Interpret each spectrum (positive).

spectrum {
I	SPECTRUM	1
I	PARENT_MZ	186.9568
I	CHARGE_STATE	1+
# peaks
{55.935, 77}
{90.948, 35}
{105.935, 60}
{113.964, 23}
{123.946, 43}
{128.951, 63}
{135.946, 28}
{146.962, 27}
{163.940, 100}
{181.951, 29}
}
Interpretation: Reads as inorganic or metal-containing ion. Observed at 10.5 min.

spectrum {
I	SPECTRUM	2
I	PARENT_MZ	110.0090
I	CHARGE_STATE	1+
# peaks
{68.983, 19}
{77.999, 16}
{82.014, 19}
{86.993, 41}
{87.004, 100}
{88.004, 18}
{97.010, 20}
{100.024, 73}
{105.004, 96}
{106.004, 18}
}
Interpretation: Reads as magnesium adduct ion (MgC3H4NO2+). Observed at 10.5 min.

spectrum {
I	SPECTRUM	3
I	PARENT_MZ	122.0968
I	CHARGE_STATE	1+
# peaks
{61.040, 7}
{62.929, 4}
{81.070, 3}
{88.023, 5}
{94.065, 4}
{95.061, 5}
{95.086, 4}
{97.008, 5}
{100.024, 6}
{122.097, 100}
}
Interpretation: Tentative composition C8H12N+. Observed at 10.6 min.

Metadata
Instrument: Q Exactive
Run details: run type: blank
Data set: Nicotine Feeding Response Metabolomics
